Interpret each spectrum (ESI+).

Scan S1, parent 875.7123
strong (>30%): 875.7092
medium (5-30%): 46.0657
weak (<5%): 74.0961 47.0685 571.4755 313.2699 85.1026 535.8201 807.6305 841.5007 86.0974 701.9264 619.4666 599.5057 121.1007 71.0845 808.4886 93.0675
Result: By mass alone: 74.0961 C4H12N+, 46.0657 C2H8N+. Formula: undetermined. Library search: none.

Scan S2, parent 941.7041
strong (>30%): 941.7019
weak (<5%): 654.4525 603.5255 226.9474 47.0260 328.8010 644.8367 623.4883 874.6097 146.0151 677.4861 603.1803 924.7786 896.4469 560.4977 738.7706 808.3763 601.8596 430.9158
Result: Best ion formula, uncertain: C59H98KO6+. Another ion of the same compound would help confirm this.

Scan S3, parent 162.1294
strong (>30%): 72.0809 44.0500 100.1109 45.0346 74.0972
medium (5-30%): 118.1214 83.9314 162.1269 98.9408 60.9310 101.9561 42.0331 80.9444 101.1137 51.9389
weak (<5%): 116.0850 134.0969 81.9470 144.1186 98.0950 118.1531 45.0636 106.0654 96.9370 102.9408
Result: By mass alone: 100.1109 C6H14N+, 72.0809 C4H10N+, 44.0500 C2H6N+. Formula: undetermined. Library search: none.

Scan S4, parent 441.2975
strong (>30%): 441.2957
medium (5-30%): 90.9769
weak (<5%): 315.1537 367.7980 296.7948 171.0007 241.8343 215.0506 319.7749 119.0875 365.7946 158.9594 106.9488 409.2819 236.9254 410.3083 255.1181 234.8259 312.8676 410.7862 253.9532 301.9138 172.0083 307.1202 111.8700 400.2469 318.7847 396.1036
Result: Best ion formula, uncertain: C26H42NaO4+. The call may need more than this one scan.

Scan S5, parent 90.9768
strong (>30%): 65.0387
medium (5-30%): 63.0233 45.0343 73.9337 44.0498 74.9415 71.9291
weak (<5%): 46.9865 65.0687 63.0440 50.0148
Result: Formula: undetermined. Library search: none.

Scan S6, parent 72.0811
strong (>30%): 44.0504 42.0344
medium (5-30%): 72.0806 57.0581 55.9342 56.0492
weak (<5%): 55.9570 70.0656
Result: Neutral losses: C2H4 to 44.0504. Assigned ions: 44.0504 C2H6N+, 42.0344 C2H4N+. Best ion formula, uncertain: C4H10N+.

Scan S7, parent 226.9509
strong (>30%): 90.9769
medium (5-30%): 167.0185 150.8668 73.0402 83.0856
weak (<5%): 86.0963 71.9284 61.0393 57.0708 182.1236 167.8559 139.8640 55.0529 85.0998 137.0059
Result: Formula: undetermined. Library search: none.

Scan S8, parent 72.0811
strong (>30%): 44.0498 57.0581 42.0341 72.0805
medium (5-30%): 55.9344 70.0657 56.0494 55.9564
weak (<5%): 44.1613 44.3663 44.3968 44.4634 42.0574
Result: Neutral losses: C2H4 to 44.0498. Best ion formula, uncertain: C4H10N+.

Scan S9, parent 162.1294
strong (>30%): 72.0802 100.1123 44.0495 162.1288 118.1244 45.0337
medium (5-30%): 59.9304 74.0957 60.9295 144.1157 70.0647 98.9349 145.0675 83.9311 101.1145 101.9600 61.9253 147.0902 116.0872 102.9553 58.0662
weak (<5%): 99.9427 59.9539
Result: By mass alone: 100.1123 C6H14N+, 74.0957 C4H12N+, 72.0802 C4H10N+, 58.0662 C3H8N+, 44.0495 C2H6N+. Formula: undetermined. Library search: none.

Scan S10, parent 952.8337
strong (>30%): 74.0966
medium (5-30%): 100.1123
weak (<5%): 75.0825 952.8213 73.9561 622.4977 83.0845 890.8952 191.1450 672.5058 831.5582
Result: Fragments: 100.1123 C6H14N+, 74.0966 C4H12N+. Best ion formula, uncertain: C61H110NO6+.

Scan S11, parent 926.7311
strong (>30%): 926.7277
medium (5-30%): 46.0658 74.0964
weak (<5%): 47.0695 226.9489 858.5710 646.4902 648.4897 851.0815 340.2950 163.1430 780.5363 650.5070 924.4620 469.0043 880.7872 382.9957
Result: By mass alone: 74.0964 C4H12N+, 46.0658 C2H8N+. Formula: undetermined. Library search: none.

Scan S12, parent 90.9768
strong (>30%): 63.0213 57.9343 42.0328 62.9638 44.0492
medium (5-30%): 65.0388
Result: Formula: undetermined. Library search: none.

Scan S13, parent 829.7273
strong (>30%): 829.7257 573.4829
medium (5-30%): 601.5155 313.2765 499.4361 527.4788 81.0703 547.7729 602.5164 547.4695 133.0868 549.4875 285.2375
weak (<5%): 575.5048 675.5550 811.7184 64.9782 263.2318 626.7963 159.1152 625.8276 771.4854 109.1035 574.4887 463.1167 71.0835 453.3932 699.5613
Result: Neutral losses: H2O to 811.7184. C53H97O6+; most likely C53H96O6 as [M+H]+. No structure assigned. Class: Glycerolipids.

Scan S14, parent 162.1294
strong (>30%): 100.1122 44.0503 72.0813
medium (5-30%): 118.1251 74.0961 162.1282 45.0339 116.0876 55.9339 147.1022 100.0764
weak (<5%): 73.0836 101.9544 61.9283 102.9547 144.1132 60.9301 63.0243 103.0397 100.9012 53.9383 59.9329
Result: By mass alone: 100.1122 C6H14N+, 74.0961 C4H12N+, 44.0503 C2H6N+. Formula: undetermined. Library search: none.

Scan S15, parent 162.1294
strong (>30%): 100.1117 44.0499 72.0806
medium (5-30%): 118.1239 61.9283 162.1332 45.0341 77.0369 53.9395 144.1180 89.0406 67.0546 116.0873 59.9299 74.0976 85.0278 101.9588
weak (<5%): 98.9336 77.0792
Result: Neutral losses: H2O to 144.1180. By mass alone: 100.1117 C6H14N+, 72.0806 C4H10N+, 67.0546 C5H7+, 44.0499 C2H6N+. Formula: undetermined. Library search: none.

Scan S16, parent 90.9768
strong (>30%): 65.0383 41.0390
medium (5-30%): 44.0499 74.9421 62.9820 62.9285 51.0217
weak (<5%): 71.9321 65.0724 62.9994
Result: Neutral losses: CO to 62.9820. Formula: undetermined. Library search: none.

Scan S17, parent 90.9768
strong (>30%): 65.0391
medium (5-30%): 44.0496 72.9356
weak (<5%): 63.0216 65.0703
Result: Formula: undetermined. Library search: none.

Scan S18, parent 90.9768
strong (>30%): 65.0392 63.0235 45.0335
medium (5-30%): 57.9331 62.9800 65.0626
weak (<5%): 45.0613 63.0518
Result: Formula: undetermined. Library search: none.

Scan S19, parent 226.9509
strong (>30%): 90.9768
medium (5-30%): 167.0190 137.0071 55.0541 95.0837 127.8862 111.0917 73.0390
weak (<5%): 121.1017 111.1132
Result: Formula: undetermined. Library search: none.

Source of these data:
Source: Homo sapiens
Acquired on: 6545 Q-TOF LC/MS
Study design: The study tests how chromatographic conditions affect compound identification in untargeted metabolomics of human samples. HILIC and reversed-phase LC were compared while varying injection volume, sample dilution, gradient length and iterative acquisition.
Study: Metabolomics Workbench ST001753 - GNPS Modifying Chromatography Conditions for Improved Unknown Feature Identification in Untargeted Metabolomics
Keywords: GNPS
MassIVE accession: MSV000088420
